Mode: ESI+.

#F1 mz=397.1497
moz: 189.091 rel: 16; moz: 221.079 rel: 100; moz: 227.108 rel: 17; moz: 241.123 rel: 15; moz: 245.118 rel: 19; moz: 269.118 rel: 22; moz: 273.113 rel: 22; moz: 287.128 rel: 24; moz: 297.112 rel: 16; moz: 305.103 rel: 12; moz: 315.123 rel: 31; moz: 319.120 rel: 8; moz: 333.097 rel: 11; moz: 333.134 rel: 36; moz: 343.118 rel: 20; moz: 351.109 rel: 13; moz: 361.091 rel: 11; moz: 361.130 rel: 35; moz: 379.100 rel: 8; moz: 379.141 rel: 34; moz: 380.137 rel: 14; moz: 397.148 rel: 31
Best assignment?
Likely formula C19H24O9 ([M+H]+, ion C19H25O9+). (p = 0.94). Observed at 246 s.
Fragment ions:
  397.148 = C19H25O9+ (precursor)
  379.141 = C19H23O8+ (loss of H2O)
  361.130 = C19H21O7+ (loss of 2 H2O)
  351.109 = C17H19O8+ (loss of C2H6O)
  343.118 = C19H19O6+ (loss of 3 H2O)
  333.134 = C18H21O6+ (loss of CH2O2 + H2O)
  333.097 = C17H17O7+ (loss of C2H8O2)
  315.123 = C18H19O5+ (loss of CH6O4)
  305.103 = C16H17O6+ (loss of C3H8O3)
  297.112 = C18H17O4+
  287.128 = C17H19O4+
  273.113 = C16H17O4+
  269.118 = C17H17O3+
  245.118 = C15H17O3+
  241.123 = C16H17O2+
  227.108 = C15H15O2+
  189.091 = C12H13O2+

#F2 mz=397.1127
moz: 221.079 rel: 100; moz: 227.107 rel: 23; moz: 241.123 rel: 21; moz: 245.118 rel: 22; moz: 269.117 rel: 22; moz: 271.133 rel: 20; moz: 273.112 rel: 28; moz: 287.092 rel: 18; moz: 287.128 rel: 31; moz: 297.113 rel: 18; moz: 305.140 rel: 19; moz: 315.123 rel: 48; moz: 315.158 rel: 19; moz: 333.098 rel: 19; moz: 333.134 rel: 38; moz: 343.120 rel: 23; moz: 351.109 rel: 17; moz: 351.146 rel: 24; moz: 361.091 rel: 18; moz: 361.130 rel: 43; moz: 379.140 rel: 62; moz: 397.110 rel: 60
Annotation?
Mass differences fit 2 H2O to 361.091, CH2O2 to 351.109, CH2O2 + H2O to 333.098. Observed at 246 s.

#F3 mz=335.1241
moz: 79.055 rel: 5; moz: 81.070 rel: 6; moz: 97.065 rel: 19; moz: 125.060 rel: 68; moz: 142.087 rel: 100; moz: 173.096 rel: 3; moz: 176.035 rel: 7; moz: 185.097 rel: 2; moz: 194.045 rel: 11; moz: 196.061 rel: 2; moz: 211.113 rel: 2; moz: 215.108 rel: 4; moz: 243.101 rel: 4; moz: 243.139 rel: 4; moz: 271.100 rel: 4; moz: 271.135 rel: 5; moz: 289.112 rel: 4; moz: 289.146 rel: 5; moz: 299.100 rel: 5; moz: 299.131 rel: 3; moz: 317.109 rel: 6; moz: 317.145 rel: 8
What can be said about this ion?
Tentative composition C16H19N2O6+. (p = 0.80). Observed at 250 s.
Fragment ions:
  194.045 = C9H8NO4+
  176.035 = C9H6NO3+
  142.087 = C7H12NO2+
  125.060 = C7H9O2+
  97.065 = C6H9O+
  81.070 = C6H9+
  79.055 = C6H7+

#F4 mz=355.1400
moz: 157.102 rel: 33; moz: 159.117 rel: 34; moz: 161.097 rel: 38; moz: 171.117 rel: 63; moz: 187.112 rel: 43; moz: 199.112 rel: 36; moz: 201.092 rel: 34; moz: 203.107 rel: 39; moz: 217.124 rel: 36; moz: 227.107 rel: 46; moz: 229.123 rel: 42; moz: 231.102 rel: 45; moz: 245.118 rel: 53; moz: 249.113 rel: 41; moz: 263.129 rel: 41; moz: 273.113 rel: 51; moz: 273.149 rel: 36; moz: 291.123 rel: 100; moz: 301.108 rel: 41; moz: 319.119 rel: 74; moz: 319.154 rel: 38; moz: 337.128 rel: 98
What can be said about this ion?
Mass differences fit 2 H2O to 319.119, 3 H2O to 301.108. Candidate ion formulas, none certain: C17H23O8+, score 0.61. Top candidate: [M+H]+ of C17H22O8. Assuming C17H23O8+: main product ions: 337.128 C17H21O7+, 319.119 C17H19O6+, 301.108 C17H17O5+, 291.123 C16H19O5+, 273.113 C16H17O4+, 263.129 C15H19O4+, 249.113 C14H17O4+, 245.118 C15H17O3+, 231.102 C14H15O3+, 229.123 C15H17O2+, 227.107 C15H15O2+, 217.124 C14H17O2+, 203.107 C13H15O2+, 201.092 C13H13O2+, 199.112 C14H15O+, 187.112 C13H15O+, 171.117 C13H15+, 161.097 C11H13O+, 159.117 C12H15+, 157.102 C12H13+. Observed at 254 s.

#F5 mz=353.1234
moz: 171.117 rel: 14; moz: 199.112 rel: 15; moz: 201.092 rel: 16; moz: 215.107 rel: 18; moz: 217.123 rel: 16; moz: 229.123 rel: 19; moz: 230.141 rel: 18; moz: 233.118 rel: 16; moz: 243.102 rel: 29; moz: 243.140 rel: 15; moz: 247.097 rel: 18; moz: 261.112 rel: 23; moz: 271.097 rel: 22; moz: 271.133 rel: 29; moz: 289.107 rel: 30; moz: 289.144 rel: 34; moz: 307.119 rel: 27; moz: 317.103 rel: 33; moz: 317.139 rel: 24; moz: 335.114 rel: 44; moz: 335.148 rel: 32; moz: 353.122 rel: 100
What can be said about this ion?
Probably not a sample metabolite as such: calcium adduct ion, CaC15H25N2O3S+. (p = 0.66). Observed at 256 s.

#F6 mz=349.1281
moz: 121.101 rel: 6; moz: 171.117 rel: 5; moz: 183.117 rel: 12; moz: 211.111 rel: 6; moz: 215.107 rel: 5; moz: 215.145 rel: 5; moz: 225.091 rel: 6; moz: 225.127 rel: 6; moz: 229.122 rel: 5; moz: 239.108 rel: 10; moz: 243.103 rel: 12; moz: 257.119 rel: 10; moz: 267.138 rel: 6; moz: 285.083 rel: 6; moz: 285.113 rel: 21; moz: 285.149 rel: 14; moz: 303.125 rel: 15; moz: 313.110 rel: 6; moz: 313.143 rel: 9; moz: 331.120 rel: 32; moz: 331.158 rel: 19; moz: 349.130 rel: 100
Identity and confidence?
Likely formula C18H20O7 ([M+H]+, ion C18H21O7+). (p = 0.75). Observed at 260 s.
Fragment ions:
  349.130 = C18H21O7+ (precursor)
  285.113 = C17H17O4+ (loss of CH2O2 + H2O)
  257.119 = C16H17O3+ (loss of C2H4O4)
  243.103 = C15H15O3+
  239.108 = C16H15O2+
  229.122 = C15H17O2+
  225.127 = C16H17O+
  225.091 = C15H13O2+
  215.107 = C14H15O2+
  211.111 = C15H15O+
  183.117 = C14H15+
  171.117 = C13H15+
  121.101 = C9H13+

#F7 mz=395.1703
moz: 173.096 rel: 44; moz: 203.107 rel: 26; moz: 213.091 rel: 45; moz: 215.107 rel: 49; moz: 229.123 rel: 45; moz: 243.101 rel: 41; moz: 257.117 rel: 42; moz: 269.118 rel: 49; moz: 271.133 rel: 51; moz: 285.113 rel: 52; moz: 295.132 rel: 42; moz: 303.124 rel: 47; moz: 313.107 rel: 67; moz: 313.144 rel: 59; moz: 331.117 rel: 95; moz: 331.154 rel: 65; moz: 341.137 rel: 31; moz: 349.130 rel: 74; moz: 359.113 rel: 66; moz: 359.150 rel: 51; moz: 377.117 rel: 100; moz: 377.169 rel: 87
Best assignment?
Mass differences fit 2 H2O to 359.150, C2H6O to 349.130, CH2O2 + H2O to 331.154, C6H12O6 to 215.107. Observed at 262 s.

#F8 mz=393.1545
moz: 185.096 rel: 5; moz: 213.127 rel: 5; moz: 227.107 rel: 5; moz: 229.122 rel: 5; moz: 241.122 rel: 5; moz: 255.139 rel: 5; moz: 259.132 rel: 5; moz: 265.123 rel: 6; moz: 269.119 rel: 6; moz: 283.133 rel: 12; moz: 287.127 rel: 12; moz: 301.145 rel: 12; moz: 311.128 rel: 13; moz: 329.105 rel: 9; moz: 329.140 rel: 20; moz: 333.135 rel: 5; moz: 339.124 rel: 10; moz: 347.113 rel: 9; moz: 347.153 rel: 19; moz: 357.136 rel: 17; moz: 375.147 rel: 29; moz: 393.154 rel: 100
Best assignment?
Likely formula C20H24O8 ([M+H]+, ion C20H25O8+). (p = 0.88). Observed at 266 s.
Fragment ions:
  393.154 = C20H25O8+ (precursor)
  347.113 = C18H19O7+ (loss of C2H6O)
  339.124 = C20H19O5+ (loss of 3 H2O)
  333.135 = C18H21O6+ (loss of C2H4O2)
  329.140 = C19H21O5+ (loss of CH2O2 + H2O)
  311.128 = C19H19O4+ (loss of CH6O4)
  301.145 = C18H21O4+ (loss of C2H4O4)
  287.127 = C17H19O4+
  283.133 = C18H19O3+
  265.123 = C18H17O2+
  259.132 = C16H19O3+
  255.139 = C17H19O2+
  241.122 = C16H17O2+
  229.122 = C15H17O2+
  227.107 = C15H15O2+
  213.127 = C15H17O+
  185.096 = C13H13O+

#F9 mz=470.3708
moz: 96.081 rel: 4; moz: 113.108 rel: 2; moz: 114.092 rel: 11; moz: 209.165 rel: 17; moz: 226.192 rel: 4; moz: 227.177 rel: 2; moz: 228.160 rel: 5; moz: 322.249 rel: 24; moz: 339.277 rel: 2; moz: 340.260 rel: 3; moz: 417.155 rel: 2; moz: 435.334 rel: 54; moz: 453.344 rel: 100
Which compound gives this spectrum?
[M+NH4]+ of C24H44N4O4; best candidate, uncertain: O=C1CCCCCNC(=O)CCCCCNC(=O)CCCCCNC(=O)CCCCCN1. Likely class: Lactams. (p = 0.63). Observed at 267 s.
Fragment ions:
  453.344 = C24H45N4O4+ (loss of NH3)
  435.334 = C24H43N4O3+ (loss of H2O + NH3)
  322.249 = C18H32N3O2+
  228.160 = C12H22NO3+
  226.192 = C12H24N3O+
  209.165 = C12H21N2O+
  114.092 = C6H12NO+
  96.081 = C6H10N+
Structure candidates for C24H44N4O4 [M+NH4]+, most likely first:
  O=C1CCCCCNC(=O)CCCCCNC(=O)CCCCCNC(=O)CCCCCN1, p=63%
  none of these, p=37%

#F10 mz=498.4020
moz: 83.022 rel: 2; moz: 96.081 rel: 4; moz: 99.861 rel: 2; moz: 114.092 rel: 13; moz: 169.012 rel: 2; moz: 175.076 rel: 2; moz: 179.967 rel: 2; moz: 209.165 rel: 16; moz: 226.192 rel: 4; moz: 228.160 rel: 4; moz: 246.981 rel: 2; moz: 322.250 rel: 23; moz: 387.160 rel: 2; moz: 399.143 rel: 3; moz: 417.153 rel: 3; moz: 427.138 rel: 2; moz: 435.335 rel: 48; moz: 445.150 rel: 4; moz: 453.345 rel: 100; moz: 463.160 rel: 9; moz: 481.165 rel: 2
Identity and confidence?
Mass differences fit C2H7N to 453.345. By mass alone: 114.092 C6H12NO+. Observed at 269 s.

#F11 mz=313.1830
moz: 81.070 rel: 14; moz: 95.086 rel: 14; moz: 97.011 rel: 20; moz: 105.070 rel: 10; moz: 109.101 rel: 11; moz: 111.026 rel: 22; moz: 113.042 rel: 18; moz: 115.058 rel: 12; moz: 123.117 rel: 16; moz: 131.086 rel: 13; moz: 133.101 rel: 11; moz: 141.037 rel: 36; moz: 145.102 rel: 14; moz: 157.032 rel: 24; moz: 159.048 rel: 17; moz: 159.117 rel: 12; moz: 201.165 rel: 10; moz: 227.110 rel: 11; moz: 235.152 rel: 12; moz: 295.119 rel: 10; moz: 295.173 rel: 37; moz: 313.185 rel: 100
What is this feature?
Tentative composition C17H29O3S+. This scan alone may not settle the call. (p = 0.78). Observed at 269 s.
Fragment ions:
  313.185 = C17H29O3S+ (precursor)
  295.173 = C17H27O2S+ (loss of H2O)
  235.152 = C15H23S+ (loss of C2H6O3)
  227.110 = C12H19O2S+ (loss of C5H10O)
  201.165 = C15H21+
  159.117 = C12H15+
  159.048 = C7H11O2S+
  157.032 = C7H9O2S+
  145.102 = C11H13+
  141.037 = C7H9OS+
  133.101 = C10H13+
  131.086 = C10H11+
  123.117 = C9H15+
  115.058 = C6H11S+
  113.042 = C6H9S+
  111.026 = C6H7S+
  109.101 = C8H13+
  105.070 = C8H9+
  97.011 = C5H5S+
  95.086 = C7H11+
  81.070 = C6H9+

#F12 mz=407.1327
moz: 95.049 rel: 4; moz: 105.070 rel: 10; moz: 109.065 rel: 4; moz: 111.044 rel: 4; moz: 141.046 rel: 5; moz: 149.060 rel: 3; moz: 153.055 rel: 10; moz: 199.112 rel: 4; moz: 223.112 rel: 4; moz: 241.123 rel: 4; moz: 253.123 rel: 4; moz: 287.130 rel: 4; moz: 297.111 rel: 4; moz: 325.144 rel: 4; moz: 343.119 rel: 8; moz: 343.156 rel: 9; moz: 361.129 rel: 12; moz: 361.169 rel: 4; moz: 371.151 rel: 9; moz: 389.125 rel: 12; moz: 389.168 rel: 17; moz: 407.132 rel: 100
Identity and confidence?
By mass alone: 153.055 C8H9O3+, 111.044 C6H7O2+, 109.065 C7H9O+, 105.070 C8H9+. Observed at 275 s.

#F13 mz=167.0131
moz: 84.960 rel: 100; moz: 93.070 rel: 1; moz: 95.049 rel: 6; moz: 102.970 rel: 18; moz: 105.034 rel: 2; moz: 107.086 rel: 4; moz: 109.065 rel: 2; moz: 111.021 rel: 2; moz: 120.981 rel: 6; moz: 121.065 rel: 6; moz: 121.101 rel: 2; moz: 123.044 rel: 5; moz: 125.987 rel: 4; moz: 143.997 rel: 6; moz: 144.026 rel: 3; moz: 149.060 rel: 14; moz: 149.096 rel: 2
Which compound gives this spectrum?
Likely inorganic or metal-containing ion. (p = 0.80). Observed at 282 s.

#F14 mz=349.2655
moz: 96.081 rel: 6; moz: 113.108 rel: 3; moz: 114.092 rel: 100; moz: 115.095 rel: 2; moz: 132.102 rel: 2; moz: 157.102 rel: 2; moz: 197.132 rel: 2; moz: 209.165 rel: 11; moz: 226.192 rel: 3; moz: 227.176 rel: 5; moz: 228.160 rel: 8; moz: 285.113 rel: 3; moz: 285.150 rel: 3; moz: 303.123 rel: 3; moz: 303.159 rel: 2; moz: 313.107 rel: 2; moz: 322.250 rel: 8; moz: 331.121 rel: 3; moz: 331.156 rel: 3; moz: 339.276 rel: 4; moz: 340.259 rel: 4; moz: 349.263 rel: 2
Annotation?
By mass alone: 114.092 C6H12NO+, 96.081 C6H10N+. Observed at 283 s.

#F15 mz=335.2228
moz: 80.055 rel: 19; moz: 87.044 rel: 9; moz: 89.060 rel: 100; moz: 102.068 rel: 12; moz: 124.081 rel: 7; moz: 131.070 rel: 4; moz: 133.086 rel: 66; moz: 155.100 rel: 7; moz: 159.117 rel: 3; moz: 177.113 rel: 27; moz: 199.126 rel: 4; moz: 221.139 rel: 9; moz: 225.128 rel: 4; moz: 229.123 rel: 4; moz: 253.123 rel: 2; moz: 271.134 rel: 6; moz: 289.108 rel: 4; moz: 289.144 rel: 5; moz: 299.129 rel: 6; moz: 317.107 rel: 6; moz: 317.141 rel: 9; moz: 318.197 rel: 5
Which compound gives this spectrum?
Likely formula C20H30O4 ([M+H]+, ion C20H31O4+). (p = 0.76). Observed at 286 s.
Fragment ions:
  131.070 = C6H11O3+
  87.044 = C4H7O2+
Structure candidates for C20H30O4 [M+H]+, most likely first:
  Prostaglandin J2, CCCCCC(O)C=CC1C(=O)C=CC1CC=CCCCC(=O)O, p=27%
  none of these, p=73%

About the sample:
Source given for the study: environmental samples
Acquired on: Q-Exactive
Preparation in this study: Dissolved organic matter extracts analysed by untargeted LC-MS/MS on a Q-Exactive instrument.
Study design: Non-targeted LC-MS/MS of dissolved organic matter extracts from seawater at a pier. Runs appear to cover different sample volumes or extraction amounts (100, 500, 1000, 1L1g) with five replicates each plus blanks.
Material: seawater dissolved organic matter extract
Method: Q-Exactive LC-MS/MS
Dataset: DOM Scripps Pier - 02162016
